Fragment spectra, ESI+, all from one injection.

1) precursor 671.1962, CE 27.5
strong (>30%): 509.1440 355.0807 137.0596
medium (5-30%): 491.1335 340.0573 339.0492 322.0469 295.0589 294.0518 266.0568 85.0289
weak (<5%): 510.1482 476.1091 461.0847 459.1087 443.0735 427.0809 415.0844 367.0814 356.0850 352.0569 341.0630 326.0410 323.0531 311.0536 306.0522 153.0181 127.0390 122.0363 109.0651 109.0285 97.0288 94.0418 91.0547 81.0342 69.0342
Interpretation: Precursor loses C6H10O5 to 509.1440, C6H12O6 to 491.1335. Likely formula C33H34O15 ([M+H]+, ion C33H35O15+).

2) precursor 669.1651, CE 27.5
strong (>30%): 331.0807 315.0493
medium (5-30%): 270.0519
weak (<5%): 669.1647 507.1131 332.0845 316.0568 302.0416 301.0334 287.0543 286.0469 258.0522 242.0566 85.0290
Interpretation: Likely COc1cc(-c2cc(=O)c3c(O)cc(OC4OC(C(=O)O)C(O)C(O)C4O)cc3o2)cc(OC)c1OC1OC(CO)C(O)C(O)C1O or a close isomer (C29H32O18, [M+H]+). Likely class: Flavonoids.

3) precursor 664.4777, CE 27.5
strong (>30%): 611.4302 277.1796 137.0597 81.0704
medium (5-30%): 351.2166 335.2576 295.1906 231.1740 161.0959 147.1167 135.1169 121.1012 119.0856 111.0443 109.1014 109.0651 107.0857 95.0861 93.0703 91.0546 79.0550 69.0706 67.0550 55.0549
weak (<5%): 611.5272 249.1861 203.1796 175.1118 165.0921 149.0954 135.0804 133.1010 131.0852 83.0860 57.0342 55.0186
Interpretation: Likely formula C38H62O8 ([M+NH4]+, ion C38H66NO8+).

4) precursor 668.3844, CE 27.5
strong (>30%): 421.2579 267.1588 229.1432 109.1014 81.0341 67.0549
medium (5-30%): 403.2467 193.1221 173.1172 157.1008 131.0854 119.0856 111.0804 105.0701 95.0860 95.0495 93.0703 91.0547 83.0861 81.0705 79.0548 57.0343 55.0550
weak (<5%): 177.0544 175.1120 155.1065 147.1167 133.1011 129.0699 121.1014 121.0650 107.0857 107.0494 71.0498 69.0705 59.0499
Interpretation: Likely formula C31H54O14 ([M+NH4]+, ion C31H58NO14+).

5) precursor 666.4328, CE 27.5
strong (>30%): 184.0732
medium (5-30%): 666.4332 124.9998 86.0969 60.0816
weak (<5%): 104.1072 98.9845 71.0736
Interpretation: A weak lead: PC 25:1;O2, C33H64NO10P, [M+H]+.

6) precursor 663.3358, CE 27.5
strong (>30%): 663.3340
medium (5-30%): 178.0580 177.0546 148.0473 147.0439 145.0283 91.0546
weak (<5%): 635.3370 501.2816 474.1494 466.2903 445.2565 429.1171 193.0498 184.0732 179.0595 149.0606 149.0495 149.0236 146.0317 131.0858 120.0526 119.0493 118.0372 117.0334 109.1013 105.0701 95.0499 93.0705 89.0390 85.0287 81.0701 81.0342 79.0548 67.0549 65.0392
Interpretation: Low-mass fragments fit 105.0701 C8H9+, 91.0546 C7H7+, 89.0390 C7H5+, 79.0548 C6H7+. Possible markers: 91.0546 (benzyl or tropylium). Formula: undetermined. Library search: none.

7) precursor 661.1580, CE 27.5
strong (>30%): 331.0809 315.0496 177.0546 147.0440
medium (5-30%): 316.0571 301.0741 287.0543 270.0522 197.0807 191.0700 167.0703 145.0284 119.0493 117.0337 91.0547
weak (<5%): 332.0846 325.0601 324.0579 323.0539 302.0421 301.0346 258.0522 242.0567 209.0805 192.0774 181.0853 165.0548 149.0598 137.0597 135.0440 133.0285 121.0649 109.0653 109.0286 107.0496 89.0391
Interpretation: The ion at 331.0809 would be the monomer if this is a proton-bound dimer. Low-mass fragments fit 91.0547 C7H7+. Tentative formulas, best first: C31H33O14S+ (100% of fragment height). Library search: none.

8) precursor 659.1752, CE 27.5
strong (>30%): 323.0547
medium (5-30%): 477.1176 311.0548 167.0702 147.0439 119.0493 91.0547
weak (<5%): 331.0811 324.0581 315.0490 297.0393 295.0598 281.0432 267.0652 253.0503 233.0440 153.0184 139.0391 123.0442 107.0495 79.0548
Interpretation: Low-mass fragments fit 91.0547 C7H7+. Tentative formulas, best first: C35H31O13+ (95% of fragment height). If right, neutral C35H30O13, [M+H]+. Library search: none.

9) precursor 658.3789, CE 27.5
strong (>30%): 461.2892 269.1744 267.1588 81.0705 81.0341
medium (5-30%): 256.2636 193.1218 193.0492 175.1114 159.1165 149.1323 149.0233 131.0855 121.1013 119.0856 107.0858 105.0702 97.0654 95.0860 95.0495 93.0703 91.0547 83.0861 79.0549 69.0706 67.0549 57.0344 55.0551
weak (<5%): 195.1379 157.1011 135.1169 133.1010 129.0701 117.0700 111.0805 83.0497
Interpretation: A weak lead: MGDG 24:5;O2, C33H52O12, [M+NH4]+.

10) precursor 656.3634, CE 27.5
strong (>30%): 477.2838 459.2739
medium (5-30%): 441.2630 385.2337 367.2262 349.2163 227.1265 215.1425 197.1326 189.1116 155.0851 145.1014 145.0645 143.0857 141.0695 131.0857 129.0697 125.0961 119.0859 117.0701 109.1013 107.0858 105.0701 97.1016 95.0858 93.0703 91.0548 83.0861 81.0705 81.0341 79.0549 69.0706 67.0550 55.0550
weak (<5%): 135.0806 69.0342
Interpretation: Likely formula C33H50O12 ([M+NH4]+, ion C33H54NO12+).

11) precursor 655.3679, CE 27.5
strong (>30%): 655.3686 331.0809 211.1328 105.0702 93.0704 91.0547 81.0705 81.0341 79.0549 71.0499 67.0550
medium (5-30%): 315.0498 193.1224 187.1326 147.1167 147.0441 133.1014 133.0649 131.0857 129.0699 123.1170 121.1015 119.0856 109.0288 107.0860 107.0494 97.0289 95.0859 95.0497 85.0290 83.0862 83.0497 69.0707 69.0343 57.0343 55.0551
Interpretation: Low-mass fragments fit 133.1014 C10H13+, 131.0857 C10H11+, 119.0856 C9H11+, 105.0702 C8H9+, 95.0497 C6H7O+, 93.0704 C7H9+, 91.0547 C7H7+, 83.0497 C5H7O+. Possible markers: 91.0547 (benzyl or tropylium). Formula: undetermined. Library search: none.

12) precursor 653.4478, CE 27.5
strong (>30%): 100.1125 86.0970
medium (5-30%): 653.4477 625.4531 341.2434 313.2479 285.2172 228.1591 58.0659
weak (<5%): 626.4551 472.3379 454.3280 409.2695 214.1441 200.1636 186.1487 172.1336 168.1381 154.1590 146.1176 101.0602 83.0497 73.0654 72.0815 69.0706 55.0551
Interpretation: Precursor loses CO to 625.4531. [M+H]+ of C34H60N4O8; a weak lead is Sporidesmolide II, CCC(C)C1N=C(O)C(C(C)C)OC(=O)C(CC(C)C)N(C)C(=O)C(C(C)C)N=C(O)C(C(C)C)OC(=O)C(CC(C)C)N=C1O or something close to it. Likely class: Peptidomimetics.
Ranked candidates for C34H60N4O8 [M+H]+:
Sporidesmolide II, CCC(C)C1N=C(O)C(C(C)C)OC(=O)C(CC(C)C)N(C)C(=O)C(C(C)C)N=C(O)C(C(C)C)OC(=O)C(CC(C)C)N=C1O: 0.61
CC(C)CC1NC(=O)C(C(C)C)NC(=O)C(C(C)C)OC(=O)C(CC(C)C)N(C)C(=O)C(C(C)C)NC(=O)C(CC(C)C)OC1=O: 0.08
none of these: 0.31

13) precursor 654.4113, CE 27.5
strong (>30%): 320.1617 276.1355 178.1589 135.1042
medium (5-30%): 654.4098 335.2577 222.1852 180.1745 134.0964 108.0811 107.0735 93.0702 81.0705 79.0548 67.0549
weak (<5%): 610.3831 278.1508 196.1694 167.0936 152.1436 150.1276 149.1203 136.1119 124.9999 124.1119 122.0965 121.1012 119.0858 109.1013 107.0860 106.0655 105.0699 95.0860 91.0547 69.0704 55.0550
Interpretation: Low-mass fragments fit 134.0964 C9H12N+, 108.0811 C7H10N+, 93.0702 C7H9+, 79.0548 C6H7+. Tentative formulas, best first: C35H61NO8P+ (90% of fragment height); C37H56N3O7+ (90% of fragment height). If right, neutral C35H60NO8P, [M+H]+. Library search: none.

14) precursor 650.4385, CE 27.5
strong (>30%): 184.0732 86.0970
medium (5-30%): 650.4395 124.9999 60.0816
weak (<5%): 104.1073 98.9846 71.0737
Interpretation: Probably PC 25:1;O, C33H65NO9P, as [M]+.

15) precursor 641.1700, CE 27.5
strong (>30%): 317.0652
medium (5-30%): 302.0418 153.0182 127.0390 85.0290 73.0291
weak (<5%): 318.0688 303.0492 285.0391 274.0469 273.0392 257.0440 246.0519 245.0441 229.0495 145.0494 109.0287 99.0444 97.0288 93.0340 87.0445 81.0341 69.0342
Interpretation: Precursor loses C12H20O10 to 317.0652. Likely formula C28H32O17 ([M+H]+, ion C28H33O17+). Likely class: Flavonoids.
Ranked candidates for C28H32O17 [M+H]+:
Isorhamnetin 3-gentiobioside, COc1cc(-c2oc3cc(O)cc(O)c3c(=O)c2OC2OC(COC3OC(CO)C(O)C(O)C3O)C(O)C(O)C2O)ccc1O: 0.30
Isorhamnetin 3-sophoroside, COc1cc(-c2oc3cc(O)cc(O)c3c(=O)c2OC2OC(CO)C(O)C(O)C2OC2OC(CO)C(O)C(O)C2O)ccc1O: 0.09
RH-Mpap, COc1cc(O)c2c(=O)c(OC3OC(CO)C(O)C(O)C3OC3OC(CO)C(O)C(O)C3O)c(-c3ccc(O)c(O)c3)oc2c1: 0.03
none of these: 0.58

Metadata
Species named by the depositors: Cyperus rotundus
Instrument: Q Exactive
Data set: Reference metabolome of Cyperus rotundus, several tissues, redundant spectra removed
